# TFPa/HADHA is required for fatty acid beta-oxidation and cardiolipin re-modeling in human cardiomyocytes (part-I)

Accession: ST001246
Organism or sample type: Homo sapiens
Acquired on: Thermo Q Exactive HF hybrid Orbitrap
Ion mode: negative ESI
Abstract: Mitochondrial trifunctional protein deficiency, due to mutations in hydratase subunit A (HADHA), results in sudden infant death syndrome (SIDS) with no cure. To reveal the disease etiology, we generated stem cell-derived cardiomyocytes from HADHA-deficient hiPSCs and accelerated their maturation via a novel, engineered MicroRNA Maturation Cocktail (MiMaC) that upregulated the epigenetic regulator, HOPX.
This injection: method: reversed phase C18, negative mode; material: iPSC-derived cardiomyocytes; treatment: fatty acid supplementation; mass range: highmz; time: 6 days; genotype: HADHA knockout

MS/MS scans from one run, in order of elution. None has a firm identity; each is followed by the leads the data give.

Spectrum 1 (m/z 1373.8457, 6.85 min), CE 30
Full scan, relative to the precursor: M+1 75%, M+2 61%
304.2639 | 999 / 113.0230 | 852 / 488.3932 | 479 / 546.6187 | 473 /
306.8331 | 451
Tentative composition C68H126ClN2O23-. This ion alone may not settle the call.

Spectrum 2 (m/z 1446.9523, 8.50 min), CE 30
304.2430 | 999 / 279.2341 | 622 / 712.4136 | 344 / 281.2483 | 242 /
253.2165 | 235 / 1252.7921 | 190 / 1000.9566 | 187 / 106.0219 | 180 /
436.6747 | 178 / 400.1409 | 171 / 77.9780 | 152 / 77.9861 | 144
Tentative composition C81H139O17P2-. The selected precursor is its M+1 isotope peak.

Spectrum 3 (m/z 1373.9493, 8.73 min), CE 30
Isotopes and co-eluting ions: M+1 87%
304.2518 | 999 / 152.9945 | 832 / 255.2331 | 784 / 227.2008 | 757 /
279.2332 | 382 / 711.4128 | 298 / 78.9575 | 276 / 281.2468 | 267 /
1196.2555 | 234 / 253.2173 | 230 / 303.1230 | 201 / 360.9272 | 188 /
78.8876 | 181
Tentative composition C75H139O17P2-.

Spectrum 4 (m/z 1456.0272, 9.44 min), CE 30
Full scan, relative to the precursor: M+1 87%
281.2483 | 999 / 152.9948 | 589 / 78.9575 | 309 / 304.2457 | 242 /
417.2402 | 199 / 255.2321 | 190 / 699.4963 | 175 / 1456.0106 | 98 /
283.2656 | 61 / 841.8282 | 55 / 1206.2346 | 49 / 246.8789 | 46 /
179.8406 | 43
Tentative composition C81H147O17P2-. The selected precursor is its M+2 isotope peak. (p = 0.54)
